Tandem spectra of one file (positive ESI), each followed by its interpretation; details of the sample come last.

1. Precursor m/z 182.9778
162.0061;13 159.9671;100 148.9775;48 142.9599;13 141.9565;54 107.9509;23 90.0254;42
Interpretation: Likely inorganic or metal-containing ion. A better scan would help confirm this. It comes off at 1.4 min.

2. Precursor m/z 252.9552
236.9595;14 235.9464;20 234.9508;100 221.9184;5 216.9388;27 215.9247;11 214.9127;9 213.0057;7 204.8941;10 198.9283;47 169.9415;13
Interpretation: Likely inorganic or metal-containing ion. It comes off at 0.8 min.

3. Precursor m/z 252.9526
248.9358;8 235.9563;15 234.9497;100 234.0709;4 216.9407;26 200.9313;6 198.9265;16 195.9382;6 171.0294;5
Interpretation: Likely inorganic or metal-containing ion. It comes off at 1.2 min.

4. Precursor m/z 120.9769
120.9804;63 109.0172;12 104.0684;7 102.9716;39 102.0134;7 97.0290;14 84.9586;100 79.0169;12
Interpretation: Likely inorganic or metal-containing ion. It comes off at 0.8 min.

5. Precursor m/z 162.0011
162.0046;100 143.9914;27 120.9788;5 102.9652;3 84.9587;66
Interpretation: Likely inorganic or metal-containing ion. A better scan would help confirm this. It comes off at 1.2 min.

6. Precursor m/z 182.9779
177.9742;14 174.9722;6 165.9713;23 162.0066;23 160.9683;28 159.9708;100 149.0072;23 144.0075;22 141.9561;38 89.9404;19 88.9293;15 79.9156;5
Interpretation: Likely inorganic or metal-containing ion. It comes off at 1.2 min.

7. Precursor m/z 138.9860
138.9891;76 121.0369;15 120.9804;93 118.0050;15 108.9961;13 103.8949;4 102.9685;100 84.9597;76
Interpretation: Likely inorganic or metal-containing ion. A better scan would help confirm this. It comes off at 1.5 min.

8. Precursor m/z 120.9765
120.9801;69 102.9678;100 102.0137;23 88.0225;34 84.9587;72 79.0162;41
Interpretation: Likely inorganic or metal-containing ion. A better scan would help confirm this. It comes off at 0.9 min.

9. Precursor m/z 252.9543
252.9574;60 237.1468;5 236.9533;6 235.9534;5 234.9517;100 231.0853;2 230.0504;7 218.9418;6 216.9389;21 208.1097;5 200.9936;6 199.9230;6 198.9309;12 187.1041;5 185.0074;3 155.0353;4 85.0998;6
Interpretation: Likely inorganic or metal-containing ion. It comes off at 1.2 min.

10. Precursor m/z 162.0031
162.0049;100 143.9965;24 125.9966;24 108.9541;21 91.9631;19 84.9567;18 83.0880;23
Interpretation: Likely inorganic or metal-containing ion. A better scan would help confirm this. It comes off at 1.5 min.

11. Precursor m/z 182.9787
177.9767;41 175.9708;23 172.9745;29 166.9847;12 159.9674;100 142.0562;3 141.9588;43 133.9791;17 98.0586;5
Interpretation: Likely inorganic or metal-containing ion. It comes off at 1.3 min.

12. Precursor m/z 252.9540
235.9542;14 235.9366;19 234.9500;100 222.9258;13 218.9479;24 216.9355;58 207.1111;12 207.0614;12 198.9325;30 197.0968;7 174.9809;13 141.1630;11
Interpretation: Likely inorganic or metal-containing ion. It comes off at 1.1 min.

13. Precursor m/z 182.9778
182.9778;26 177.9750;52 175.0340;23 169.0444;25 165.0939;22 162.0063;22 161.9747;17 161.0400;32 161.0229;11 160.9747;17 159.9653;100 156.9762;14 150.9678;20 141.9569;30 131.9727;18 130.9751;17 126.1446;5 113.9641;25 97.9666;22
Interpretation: Likely inorganic or metal-containing ion. A better scan would help confirm this. It comes off at 1.3 min.

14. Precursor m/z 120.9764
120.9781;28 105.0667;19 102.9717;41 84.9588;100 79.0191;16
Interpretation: Likely inorganic or metal-containing ion. A better scan would help confirm this. It comes off at 0.8 min.

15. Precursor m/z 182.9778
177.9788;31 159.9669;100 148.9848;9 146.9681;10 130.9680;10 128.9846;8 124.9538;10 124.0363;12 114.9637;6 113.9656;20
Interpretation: Likely inorganic or metal-containing ion. A better scan would help confirm this. It comes off at 1.0 min.

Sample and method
Source: Homo sapiens
Acquired on: maXis
Sample metadata: material: facial skin swab; method: C18 reverse phase, ESI positive, maXis; clinical group: healthy; extract: ethanol-water 1:1
Project: Shiseido skin samples
Keywords: skin, beauty products
